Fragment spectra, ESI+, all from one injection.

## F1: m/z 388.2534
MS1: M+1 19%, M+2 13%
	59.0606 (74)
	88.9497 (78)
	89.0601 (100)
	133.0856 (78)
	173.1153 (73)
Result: [M+NH4]+ of C16H34O9, probably Octaethylene glycol, OCCOCCOCCOCCOCCOCCOCCOCCO. Some main peaks are unassigned, so the spectrum may be mixed. Retention time: 4.2 min. Collision energy 50.

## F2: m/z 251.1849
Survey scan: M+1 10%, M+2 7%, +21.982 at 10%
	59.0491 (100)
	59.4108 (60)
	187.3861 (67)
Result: Ion formula C12H27O5+; adduct and structure open. A better scan would help confirm this. Some main peaks are unassigned, so the spectrum may be mixed. Retention time: 4.2 min. Collision energy 50.

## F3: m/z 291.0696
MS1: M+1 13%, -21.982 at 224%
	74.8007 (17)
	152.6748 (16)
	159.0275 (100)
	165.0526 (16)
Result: Ion formula C10H12N4NaO5+; adduct and structure open. Another ion of the same compound would help confirm this. (p = 0.97). Retention time: 4.2 min. Collision energy 50.
Peak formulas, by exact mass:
159.0275 C5H4N4NaO+
165.0526 C7H10NaO3+

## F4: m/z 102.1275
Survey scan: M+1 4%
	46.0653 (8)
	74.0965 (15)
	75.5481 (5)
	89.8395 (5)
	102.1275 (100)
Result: [M+H]+ of C6H15N, probably Triethylamine, CCN(CC)CC. Likely class: Organonitrogen compounds. A better scan would help confirm this. (p = 0.76). Retention time: 4.2 min. Collision energy 50.
Chance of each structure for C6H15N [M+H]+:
Triethylamine, CCN(CC)CC: 0.76
none of these: 0.24
Peak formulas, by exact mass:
46.0653 C2H8N+ (C4H8 lost)
74.0965 C4H12N+ (C2H4 lost)
102.1275 C6H16N+ precursor

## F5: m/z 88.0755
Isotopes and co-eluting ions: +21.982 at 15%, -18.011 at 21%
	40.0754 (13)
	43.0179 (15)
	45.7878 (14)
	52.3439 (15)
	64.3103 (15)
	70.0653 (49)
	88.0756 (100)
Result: Likely formula C4H9NO ([M+H]+, ion C4H10NO+). (p = 0.88). Retention time: 4.2 min. Collision energy 50.
Chance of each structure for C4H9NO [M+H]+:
Dimethylacetamide, CC(=O)N(C)C: 0.24
3-aminobutan-2-one, CC(=O)C(C)N: 0.07
pyrrolidin-3-ol, OC1CCNC1: 0.04
2-(1-Aziridinyl)ethanol, OCCN1CC1: 0.03
none of these: 0.62
Peak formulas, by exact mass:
43.0179 C2H3O+ (C2H7N lost)
70.0653 C4H8N+ (H2O lost)
88.0756 C4H10NO+ precursor

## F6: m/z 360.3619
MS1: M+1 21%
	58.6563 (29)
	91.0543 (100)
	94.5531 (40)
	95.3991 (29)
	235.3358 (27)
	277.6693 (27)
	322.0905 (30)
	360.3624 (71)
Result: Ion formula C25H46N+; adduct and structure open. A better scan would help confirm this. Retention time: 4.2 min. Collision energy 50.

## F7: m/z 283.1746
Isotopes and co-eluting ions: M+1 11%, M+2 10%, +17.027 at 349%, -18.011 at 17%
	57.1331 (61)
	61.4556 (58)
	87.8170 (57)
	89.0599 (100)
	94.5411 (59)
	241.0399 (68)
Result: Ion formula C12H27O7+; adduct and structure open. A better scan would help confirm this. Some main peaks are unassigned, so the spectrum may be mixed. Retention time: 4.2 min. Collision energy 50.

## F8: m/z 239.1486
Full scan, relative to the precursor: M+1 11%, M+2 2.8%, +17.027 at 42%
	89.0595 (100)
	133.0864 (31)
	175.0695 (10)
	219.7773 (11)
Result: Tentatively pentaethylene glycol, OCCOCCOCCOCCOCCO (C10H22O6, [M+H]+). (p = 0.52). Retention time: 4.2 min. Collision energy 50.
Chance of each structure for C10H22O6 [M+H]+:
pentaethylene glycol, OCCOCCOCCOCCOCCO: 0.52
none of these: 0.48
Peak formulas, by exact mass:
89.0595 C4H9O2+
133.0864 C6H13O3+

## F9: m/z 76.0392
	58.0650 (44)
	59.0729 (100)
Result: Ion formula C2H6NO2+; adduct and structure open. Some main peaks are unassigned, so the spectrum may be mixed. The spectrum may be mixed. Retention time: 4.2 min. Collision energy 50.

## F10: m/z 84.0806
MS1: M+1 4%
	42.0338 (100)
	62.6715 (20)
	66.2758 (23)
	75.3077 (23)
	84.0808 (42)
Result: Ion formula C5H10N+; adduct and structure open. A better scan would help confirm this. (p = 0.98). Retention time: 4.2 min. Collision energy 50.
Peak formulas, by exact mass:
42.0338 C2H4N+ (C3H6 lost)
84.0808 C5H10N+ precursor

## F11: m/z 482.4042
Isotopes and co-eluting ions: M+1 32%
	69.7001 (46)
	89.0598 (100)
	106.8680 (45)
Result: Likely formula C25H52O7 ([M+NH4]+, ion C25H56NO7+). A better scan would help confirm this. (p = 0.83). Retention time: 4.2 min. Collision energy 50.
Chance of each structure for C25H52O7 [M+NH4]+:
CCCCCCCCCCCCCOCCOCCOCCOCCOCCOCCO: 0.23
CC(C)CCCCCCCCCCOCCOCCOCCOCCOCCOCCO: 0.04
none of these: 0.73

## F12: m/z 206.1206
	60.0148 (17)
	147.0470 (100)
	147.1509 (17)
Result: Tentative composition C9H20NO2S+. (p = 0.71). Retention time: 4.2 min. Collision energy 50.
Peak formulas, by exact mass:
147.0470 C6H11O2S+ (C3H9N lost)

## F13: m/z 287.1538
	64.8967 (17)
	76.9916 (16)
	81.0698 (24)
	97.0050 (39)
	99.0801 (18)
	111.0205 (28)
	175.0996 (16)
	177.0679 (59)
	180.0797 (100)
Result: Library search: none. Formula: undetermined. Small ions: 81.0698 C6H9+. The spectrum may be mixed. Retention time: 4.2 min. Collision energy 50.

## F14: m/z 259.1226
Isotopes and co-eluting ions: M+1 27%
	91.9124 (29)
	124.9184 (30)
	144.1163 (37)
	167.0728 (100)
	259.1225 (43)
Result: Tentative composition C18H15N2+. A better scan would help confirm this. (p = 0.85). Retention time: 4.2 min. Collision energy 50.
Peak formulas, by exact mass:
167.0728 C12H9N+•
259.1225 C18H15N2+ precursor

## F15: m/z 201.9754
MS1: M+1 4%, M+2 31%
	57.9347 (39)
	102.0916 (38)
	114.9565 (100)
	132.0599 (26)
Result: Likely inorganic or metal-containing ion. (p = 0.80). Retention time: 4.2 min. Collision energy 50.

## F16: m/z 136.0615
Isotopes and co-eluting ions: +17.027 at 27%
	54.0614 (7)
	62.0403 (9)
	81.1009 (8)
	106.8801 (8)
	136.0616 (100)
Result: Tentative composition C5H6N5+. Retention time: 4.2 min. Collision energy 50.

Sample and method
MS platform: Thermo Orbitrap Exploris 240
Run type: pooled QC
Sample: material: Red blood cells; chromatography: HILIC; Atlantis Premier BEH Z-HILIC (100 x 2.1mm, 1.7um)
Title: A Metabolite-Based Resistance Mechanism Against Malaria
